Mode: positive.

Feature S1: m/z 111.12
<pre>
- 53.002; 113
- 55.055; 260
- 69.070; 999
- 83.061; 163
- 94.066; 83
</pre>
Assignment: No formula scored well. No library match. Retention time: 5.3 min.

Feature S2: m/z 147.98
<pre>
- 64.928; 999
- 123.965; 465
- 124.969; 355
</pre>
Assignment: Reads as inorganic or metal-containing ion. (p = 0.80). Retention time: 5.2 min.

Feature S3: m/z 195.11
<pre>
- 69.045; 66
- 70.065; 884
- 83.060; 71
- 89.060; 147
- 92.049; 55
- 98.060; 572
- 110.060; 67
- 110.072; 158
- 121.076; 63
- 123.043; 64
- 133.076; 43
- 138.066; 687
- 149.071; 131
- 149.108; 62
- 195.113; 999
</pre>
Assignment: The ion at 98.060 would be the monomer if this is a proton-bound dimer. By mass alone: 138.066 C6H8N3O+, 121.076 C7H9N2+, 98.060 C5H8NO+, 89.060 C4H9O2+, 83.060 C4H7N2+, 70.065 C4H8N+, 69.045 C3H5N2+. Often a marker: 89.060 (polyethylene glycol unit), 70.065 (proline immonium); isomers are possible. No formula scored well. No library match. Retention time: 5.2 min.

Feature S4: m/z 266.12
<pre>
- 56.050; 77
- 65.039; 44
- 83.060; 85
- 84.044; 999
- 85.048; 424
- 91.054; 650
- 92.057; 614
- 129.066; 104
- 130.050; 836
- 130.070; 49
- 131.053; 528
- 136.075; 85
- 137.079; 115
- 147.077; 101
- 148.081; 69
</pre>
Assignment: By mass alone: 136.075 C8H10NO+, 91.054 C7H7+, 84.044 C4H6NO+, 56.050 C3H6N+. Often a marker: 91.054 (benzyl or tropylium), 84.044 (glutamate or glutamine fragment); isomers are possible. No formula scored well. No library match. Retention time: 5.2 min.

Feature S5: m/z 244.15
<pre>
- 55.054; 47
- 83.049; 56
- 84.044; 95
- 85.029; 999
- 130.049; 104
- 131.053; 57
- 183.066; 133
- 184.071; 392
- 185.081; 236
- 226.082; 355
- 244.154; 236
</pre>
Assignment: No formula scored well. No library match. Retention time: 5.1 min.

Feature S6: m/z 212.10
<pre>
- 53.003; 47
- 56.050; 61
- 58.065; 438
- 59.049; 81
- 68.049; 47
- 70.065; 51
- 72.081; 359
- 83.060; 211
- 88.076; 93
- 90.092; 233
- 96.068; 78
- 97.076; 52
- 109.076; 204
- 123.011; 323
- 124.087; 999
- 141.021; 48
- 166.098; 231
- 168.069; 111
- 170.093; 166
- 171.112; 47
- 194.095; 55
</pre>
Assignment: By mass alone: 97.076 C5H9N2+, 90.092 C4H12NO+, 88.076 C4H10NO+, 83.060 C4H7N2+, 72.081 C4H10N+, 70.065 C4H8N+, 59.049 C3H7O+, 58.065 C3H8N+, 56.050 C3H6N+. No formula scored well. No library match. Retention time: 5.3 min.

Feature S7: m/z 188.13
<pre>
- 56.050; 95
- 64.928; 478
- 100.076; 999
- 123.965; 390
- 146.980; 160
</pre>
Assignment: By mass alone: 56.050 C3H6N+. No formula scored well. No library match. Retention time: 5.3 min.

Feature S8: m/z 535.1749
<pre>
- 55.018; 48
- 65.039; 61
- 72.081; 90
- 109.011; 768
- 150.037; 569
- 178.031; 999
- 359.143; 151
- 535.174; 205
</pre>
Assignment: By mass alone: 72.081 C4H10N+, 65.039 C5H5+. No formula scored well. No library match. Retention time: 5.1 min.

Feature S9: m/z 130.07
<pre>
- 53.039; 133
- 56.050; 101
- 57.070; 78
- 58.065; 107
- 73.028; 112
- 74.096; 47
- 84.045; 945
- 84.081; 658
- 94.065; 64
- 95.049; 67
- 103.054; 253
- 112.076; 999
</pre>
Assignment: By mass alone: 84.081 C5H10N+, 58.065 C3H8N+, 57.070 C4H9+, 56.050 C3H6N+, 53.039 C4H5+. Often a marker: 84.081 (lysine or pipecolate immonium); isomers are possible. No formula scored well. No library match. Retention time: 5.2 min.

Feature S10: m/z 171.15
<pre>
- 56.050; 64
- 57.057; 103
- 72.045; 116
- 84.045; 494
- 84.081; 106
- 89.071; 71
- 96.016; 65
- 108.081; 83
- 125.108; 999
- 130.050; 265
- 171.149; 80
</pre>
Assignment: By mass alone: 89.071 C3H9N2O+, 84.081 C5H10N+, 84.045 C4H6NO+, 72.045 C3H6NO+, 56.050 C3H6N+. Often a marker: 84.045 (glutamate or glutamine fragment); isomers are possible. No formula scored well. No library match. Retention time: 5.3 min.

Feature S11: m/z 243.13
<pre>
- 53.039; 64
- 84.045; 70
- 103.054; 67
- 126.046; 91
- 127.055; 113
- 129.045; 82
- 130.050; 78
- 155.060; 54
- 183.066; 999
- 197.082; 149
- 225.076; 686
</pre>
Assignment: No formula scored well. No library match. Retention time: 5.3 min.

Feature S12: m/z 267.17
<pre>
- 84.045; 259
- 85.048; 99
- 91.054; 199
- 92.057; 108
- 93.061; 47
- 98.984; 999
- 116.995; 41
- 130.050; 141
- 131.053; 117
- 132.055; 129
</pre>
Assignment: By mass alone: 130.050 C5H8NO3+, 91.054 C7H7+, 84.045 C4H6NO+. Often a marker: 91.054 (benzyl or tropylium), 84.045 (glutamate or glutamine fragment); isomers are possible. No formula scored well. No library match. Retention time: 5.3 min.

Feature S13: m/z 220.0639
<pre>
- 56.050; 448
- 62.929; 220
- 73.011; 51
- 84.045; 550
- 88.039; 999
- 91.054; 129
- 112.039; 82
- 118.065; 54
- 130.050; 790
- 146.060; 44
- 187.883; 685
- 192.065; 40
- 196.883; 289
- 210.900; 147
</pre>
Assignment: By mass alone: 118.065 C8H8N+, 88.039 C3H6NO2+, 84.045 C4H6NO+, 56.050 C3H6N+. Often a marker: 84.045 (glutamate or glutamine fragment); isomers are possible. No formula scored well. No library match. Retention time: 5.2 min.

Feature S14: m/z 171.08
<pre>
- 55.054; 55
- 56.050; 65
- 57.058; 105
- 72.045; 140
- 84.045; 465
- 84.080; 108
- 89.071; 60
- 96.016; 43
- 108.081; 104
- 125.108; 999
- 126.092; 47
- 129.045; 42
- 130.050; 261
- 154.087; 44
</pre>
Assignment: By mass alone: 108.081 C7H10N+, 55.054 C4H7+. No formula scored well. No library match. Retention time: 5.2 min.

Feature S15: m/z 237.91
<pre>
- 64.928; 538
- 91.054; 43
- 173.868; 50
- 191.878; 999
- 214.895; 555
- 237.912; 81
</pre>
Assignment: Reads as inorganic or metal-containing ion. (p = 0.80). Retention time: 5.2 min.

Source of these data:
Sample origin: Homo sapiens
MS platform: Q Exactive
This injection: method: pHILIC, Q Exactive, positive mode MS/MS; extract: chloroform/methanol/water (1:3:1); clinical group: resistant hypertension patients; material: urine; smoking: ExSmoker
Project: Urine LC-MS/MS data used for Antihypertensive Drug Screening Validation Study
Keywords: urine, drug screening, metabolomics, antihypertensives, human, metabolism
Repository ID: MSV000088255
